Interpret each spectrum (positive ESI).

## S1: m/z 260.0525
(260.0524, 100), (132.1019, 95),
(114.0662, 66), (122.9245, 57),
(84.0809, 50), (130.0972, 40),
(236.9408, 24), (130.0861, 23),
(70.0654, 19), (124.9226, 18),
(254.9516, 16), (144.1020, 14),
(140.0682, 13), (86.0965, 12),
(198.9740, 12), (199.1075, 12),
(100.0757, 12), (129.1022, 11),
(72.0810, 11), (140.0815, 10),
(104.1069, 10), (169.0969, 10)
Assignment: Tentative composition C6H15NO8P+. This scan alone may not settle the call. tR 0.3 min.

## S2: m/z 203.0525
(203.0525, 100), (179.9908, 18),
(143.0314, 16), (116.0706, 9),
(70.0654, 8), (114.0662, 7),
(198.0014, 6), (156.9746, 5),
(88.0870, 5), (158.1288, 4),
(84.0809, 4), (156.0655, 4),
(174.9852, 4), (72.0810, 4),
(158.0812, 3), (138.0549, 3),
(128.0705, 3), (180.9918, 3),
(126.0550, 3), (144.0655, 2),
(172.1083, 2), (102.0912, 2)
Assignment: Losses from the precursor: C2H4O2 to 143.0314. No formula scored well. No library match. tR 0.3 min.

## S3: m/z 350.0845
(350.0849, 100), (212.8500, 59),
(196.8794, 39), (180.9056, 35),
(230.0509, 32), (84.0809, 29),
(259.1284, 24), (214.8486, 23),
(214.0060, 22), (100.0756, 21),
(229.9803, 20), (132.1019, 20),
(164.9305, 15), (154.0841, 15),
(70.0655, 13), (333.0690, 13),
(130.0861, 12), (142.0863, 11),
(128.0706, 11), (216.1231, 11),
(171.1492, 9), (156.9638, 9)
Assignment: Tentative composition C11H21KNO9+. This ion alone may not settle the call. tR 0.3 min.

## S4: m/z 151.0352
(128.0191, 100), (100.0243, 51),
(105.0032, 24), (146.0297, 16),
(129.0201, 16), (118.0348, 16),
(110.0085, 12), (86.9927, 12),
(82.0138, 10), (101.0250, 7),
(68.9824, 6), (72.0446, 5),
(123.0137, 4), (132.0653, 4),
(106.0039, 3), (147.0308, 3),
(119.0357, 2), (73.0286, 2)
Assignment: Likely magnesium adduct ion: MgC5H7N2O2+. Estimated probability 0.79. tR 0.2 min.

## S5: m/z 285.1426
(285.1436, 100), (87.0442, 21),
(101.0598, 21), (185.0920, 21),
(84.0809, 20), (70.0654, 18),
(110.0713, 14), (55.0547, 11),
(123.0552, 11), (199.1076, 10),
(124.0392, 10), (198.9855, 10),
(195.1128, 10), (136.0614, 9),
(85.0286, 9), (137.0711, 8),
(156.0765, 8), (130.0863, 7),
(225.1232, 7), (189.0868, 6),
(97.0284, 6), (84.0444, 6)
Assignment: Tentative composition C13H21N2O5+. This scan alone may not settle the call. Estimated probability 0.72. tR 0.3 min.
Peaks:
55.0547: C4H7+
70.0654: C4H8N+
84.0444: C4H6NO+
84.0809: C5H10N+
85.0286: C4H5O2+
87.0442: C4H7O2+
97.0284: C5H5O2+
101.0598: C5H9O2+
123.0552: C6H7N2O+
124.0392: C6H6NO2+
130.0863: C6H12NO2+
136.0614: C4H10NO4+
137.0711: C7H9N2O+
185.0920: C8H13N2O3+
189.0868: C7H13N2O4+ loss of C6H8O
195.1128: C10H15N2O2+ loss of C3H6O3
199.1076: C9H15N2O3+ loss of C4H6O2
225.1232: C11H17N2O3+ loss of C2H4O2
285.1436: C13H21N2O5+ precursor

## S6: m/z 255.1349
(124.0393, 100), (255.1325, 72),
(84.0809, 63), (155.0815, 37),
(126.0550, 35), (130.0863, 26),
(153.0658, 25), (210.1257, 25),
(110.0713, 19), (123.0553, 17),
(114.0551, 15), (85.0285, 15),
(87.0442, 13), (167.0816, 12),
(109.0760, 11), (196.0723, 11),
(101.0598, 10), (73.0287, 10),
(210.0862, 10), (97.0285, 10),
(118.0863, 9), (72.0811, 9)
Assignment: Tentative composition C12H19N2O4+. This scan alone may not settle the call. Estimated probability 0.62. tR 0.3 min.
Peaks:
72.0811: C4H10N+
73.0287: C3H5O2+
84.0809: C5H10N+
85.0285: C4H5O2+
87.0442: C4H7O2+
97.0285: C5H5O2+
101.0598: C5H9O2+
109.0760: C6H9N2+
114.0551: C5H8NO2+
118.0863: C5H12NO2+
123.0553: C6H7N2O+
124.0393: C6H6NO2+
126.0550: C6H8NO2+
130.0863: C6H12NO2+
153.0658: C7H9N2O2+
155.0815: C7H11N2O2+
167.0816: C8H11N2O2+ loss of C4H8O2
196.0723: C10H12O4+•
255.1325: C12H19N2O4+ precursor

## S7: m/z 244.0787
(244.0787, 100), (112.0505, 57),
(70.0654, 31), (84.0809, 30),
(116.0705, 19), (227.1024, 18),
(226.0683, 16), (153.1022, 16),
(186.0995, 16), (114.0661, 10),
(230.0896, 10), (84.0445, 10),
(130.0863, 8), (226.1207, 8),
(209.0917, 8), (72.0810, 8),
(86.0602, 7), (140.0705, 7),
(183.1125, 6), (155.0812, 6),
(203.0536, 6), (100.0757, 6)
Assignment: C8H15NNaO6+; most likely C8H15NO6 as [M+Na]+. No structure assigned. This scan alone may not settle the call. Estimated probability 0.92. tR 0.3 min.
Candidates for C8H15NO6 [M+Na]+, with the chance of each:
0.43 N-acetylglucosamine, CC(=O)NC1C(O)OC(CO)C(O)C1O
0.07 N-Acetyl-D-Mannosamine, CC(=O)NC(C=O)C(O)C(O)C(O)CO
0.06 CN(C=O)C1C(O)OC(CO)C(O)C1O
0.44 something else
Peaks:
70.0654: C4H8N+
72.0810: C4H10N+
84.0445: C4H6NO+
84.0809: C5H10N+
86.0602: C4H8NO+
100.0757: C5H10NO+
116.0705: C5H10NO2+
130.0863: C6H12NO2+
140.0705: C7H10NO2+
226.0683: C8H13NNaO5+ loss of H2O
244.0787: C8H15NNaO6+ precursor

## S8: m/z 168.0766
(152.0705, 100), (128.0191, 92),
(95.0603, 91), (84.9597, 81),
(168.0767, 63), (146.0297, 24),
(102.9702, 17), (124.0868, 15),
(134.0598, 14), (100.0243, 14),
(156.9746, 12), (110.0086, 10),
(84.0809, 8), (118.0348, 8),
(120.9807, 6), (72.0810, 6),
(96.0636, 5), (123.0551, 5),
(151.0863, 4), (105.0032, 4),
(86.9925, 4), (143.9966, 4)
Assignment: Ion formula C7H10N3O2+; adduct and structure open. Much of the strong signal is not assigned to this ion. tR 0.2 min.

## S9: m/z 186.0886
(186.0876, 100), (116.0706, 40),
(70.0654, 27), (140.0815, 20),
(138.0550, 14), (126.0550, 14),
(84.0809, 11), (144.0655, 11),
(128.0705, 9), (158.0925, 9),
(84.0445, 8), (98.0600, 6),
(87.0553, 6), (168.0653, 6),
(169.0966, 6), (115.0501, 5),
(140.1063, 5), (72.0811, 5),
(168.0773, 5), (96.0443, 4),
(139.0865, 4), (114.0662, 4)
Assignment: C7H12N3O3+; most likely C7H11N3O3 as [M+H]+. No structure assigned. Estimated probability 0.88. tR 0.3 min.
Peaks:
70.0654: C4H8N+
72.0811: C4H10N+
84.0445: C4H6NO+
84.0809: C5H10N+
87.0553: C3H7N2O+ loss of C4H5NO2
96.0443: C5H6NO+ loss of C2H6N2O2
98.0600: C5H8NO+ loss of C2H4N2O2
114.0662: C4H8N3O+ loss of C3H4O2
115.0501: C4H7N2O2+ loss of C3H5NO
116.0706: C5H10NO2+ loss of C2H2N2O
126.0550: C6H8NO2+ loss of CH4N2O
128.0705: C6H10NO2+ loss of CH2N2O
140.0815: C6H10N3O+ loss of CH2O2
144.0655: C6H10NO3+ loss of CH2N2
158.0925: C6H12N3O2+ loss of CO
168.0773: C7H10N3O2+ loss of H2O
186.0876: C7H12N3O3+ precursor

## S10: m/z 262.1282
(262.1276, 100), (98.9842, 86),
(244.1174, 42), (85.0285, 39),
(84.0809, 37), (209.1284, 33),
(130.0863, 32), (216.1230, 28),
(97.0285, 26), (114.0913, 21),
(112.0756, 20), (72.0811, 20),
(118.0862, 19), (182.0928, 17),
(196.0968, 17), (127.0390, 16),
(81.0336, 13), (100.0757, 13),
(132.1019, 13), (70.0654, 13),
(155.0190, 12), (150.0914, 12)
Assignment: C11H20NO6+; most likely C11H19NO6 as [M+H]+. No structure assigned. Estimated probability 0.70. tR 0.3 min.
Peaks:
70.0654: C4H8N+
72.0811: C4H10N+
81.0336: C5H5O+
84.0809: C5H10N+
85.0285: C4H5O2+
97.0285: C5H5O2+
100.0757: C5H10NO+
112.0756: C6H10NO+
114.0913: C6H12NO+
118.0862: C5H12NO2+
127.0390: C6H7O3+
130.0863: C6H12NO2+
132.1019: C6H14NO2+
150.0914: C9H12NO+
182.0928: C10H14O3+•
196.0968: C10H14NO3+ loss of CH6O3
216.1230: C10H18NO4+ loss of CH2O2
244.1174: C11H18NO5+ loss of H2O
262.1276: C11H20NO6+ precursor

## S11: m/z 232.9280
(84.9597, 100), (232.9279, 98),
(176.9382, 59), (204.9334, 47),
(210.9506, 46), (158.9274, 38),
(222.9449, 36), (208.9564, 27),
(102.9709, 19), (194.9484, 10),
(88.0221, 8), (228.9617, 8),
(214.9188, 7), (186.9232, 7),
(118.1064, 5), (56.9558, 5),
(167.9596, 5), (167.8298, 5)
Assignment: Likely inorganic or metal-containing ion. Estimated probability 0.80. tR 0.2 min.

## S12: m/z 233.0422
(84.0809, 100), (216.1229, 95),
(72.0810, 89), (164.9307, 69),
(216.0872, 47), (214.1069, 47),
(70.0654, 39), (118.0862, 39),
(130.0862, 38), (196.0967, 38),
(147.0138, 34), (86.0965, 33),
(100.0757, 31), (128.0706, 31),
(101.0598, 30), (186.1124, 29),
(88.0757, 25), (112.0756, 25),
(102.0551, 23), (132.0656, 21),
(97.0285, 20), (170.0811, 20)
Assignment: Small ions: 102.0551 C4H8NO2+, 88.0757 C4H10NO+, 84.0809 C5H10N+, 72.0810 C4H10N+, 70.0654 C4H8N+. Often a marker: 84.0809 (lysine or pipecolate immonium), 70.0654 (proline immonium); isomers are possible. No formula scored well. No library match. tR 0.3 min.

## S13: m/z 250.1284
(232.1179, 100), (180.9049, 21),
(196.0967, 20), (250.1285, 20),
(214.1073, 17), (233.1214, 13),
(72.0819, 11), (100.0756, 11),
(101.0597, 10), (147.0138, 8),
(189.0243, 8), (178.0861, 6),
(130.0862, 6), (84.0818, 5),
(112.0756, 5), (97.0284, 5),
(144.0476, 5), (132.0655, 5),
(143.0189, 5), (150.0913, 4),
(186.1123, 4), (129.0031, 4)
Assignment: C10H20NO6+; most likely C10H19NO6 as [M+H]+. No structure assigned. Estimated probability 0.89. tR 0.3 min.
Candidates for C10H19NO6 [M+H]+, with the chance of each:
0.12 CC(C)C(NCC1(O)OCC(O)C1O)C(=O)O (in silico)
0.08 CC(C)C(NCC(=O)C(O)C(O)CO)C(=O)O
0.80 something else
Peaks:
84.0818: C5H10N+
97.0284: C5H5O2+
100.0756: C5H10NO+
101.0597: C5H9O2+
112.0756: C6H10NO+
130.0862: C6H12NO2+
132.0655: C5H10NO3+
150.0913: C9H12NO+
178.0861: C10H12NO2+ loss of H8O4
186.1123: C9H16NO3+ loss of CH2O2 + H2O
196.0967: C10H14NO3+ loss of 3 H2O
214.1073: C10H16NO4+ loss of 2 H2O
232.1179: C10H18NO5+ loss of H2O
250.1285: C10H20NO6+ precursor

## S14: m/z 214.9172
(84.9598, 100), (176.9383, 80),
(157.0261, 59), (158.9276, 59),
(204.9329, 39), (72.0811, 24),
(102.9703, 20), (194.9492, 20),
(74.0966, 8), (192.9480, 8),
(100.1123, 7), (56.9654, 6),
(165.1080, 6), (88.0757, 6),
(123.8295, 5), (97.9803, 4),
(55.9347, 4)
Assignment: Likely inorganic or metal-containing ion. Estimated probability 0.80. tR 0.1 min.

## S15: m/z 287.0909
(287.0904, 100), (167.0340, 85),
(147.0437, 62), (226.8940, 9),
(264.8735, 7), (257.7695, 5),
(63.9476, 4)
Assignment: Likely Sakuranetin, COc1cc(O)c2c(c1)OC(c1ccc(O)cc1)CC2=O (C16H14O5, [M+H]+). Likely class: Flavonoids. Estimated probability 0.72. tR 0.1 min.
Candidates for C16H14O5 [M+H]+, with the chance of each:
0.72 Sakuranetin, COc1cc(O)c2c(c1)OC(c1ccc(O)cc1)CC2=O
0.28 something else
Peaks:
147.0437: C9H7O2+
167.0340: C8H7O4+
287.0904: C16H15O5+ precursor

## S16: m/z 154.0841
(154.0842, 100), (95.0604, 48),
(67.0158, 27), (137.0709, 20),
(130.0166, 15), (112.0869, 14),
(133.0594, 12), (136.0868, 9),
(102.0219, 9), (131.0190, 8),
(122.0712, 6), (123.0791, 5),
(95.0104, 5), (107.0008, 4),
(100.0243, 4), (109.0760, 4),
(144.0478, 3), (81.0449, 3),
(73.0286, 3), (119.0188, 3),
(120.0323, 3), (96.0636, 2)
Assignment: Tentative composition C6H13NNaO2+. The call may need more than this one scan. tR 0.3 min.

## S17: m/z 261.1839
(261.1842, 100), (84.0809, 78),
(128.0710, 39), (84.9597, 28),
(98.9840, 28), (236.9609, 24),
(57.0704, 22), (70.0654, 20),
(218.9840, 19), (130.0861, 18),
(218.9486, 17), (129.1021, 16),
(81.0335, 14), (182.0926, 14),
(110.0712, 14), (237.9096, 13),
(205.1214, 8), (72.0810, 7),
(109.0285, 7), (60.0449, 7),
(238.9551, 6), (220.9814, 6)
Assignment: Small ions: 84.0809 C5H10N+, 72.0810 C4H10N+, 70.0654 C4H8N+, 60.0449 C2H6NO+, 57.0704 C4H9+. Often a marker: 84.0809 (lysine or pipecolate immonium), 70.0654 (proline immonium); isomers are possible. No formula scored well. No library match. tR 0.2 min.

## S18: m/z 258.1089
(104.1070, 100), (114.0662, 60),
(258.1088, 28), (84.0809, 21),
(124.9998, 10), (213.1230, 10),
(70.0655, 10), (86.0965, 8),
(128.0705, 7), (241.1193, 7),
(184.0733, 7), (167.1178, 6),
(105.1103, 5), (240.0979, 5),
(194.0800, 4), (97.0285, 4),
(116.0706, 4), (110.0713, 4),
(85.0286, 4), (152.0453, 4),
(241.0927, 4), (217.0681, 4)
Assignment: Tentative composition C8H21NO6P+. Estimated probability 0.84. tR 0.3 min.
Peaks:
70.0655: C4H8N+
84.0809: C5H10N+
86.0965: C5H12N+
97.0285: C5H5O2+
104.1070: C5H14NO+
124.9998: C2H6O4P+
128.0705: C6H10NO2+
184.0733: C5H15NO4P+ loss of C3H6O2
258.1088: C8H21NO6P+ precursor

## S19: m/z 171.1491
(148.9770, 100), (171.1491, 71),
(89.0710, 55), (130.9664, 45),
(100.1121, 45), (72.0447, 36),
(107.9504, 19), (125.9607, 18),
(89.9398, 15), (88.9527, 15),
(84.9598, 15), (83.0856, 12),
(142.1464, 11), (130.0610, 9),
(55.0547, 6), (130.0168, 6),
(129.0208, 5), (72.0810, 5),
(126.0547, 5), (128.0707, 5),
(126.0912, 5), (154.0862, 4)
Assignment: C9H19N2O+; most likely C9H18N2O as [M+H]+. No structure assigned. tR 0.2 min.

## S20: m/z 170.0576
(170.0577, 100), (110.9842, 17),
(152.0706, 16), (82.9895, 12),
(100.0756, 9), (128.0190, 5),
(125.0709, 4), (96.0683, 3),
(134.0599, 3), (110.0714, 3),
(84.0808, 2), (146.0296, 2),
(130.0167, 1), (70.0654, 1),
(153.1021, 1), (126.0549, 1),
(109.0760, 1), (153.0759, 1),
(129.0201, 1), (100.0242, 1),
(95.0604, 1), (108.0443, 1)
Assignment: Tentative composition C4H13NO4P+. The call may need more than this one scan. tR 0.3 min.

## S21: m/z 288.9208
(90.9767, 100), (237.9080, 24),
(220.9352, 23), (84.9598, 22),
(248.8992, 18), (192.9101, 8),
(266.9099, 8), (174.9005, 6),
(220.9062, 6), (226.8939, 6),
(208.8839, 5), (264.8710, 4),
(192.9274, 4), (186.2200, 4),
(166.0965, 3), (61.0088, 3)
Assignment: Likely inorganic or metal-containing ion. Estimated probability 0.80. tR 0.1 min.

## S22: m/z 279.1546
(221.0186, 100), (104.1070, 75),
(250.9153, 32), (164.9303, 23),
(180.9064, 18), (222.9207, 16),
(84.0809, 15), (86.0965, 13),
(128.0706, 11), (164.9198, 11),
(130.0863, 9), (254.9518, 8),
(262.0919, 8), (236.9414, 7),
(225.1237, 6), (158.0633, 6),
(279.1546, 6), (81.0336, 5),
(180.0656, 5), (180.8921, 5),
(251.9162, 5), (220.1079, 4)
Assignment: Ion formula C11H23N2O6+; adduct and structure open. This scan alone may not settle the call. Much of the strong signal is not assigned to this ion. tR 0.2 min.

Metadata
Sample origin: Mus musculus
Mass spectrometer: Q Exactive
Study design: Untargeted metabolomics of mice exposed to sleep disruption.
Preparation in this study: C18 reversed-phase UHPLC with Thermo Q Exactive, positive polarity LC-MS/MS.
Treatment: sleep disruption (group not specified)
Method: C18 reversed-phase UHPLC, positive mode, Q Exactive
Strain: C57BL/6N
Dataset: ONR MouseStudy
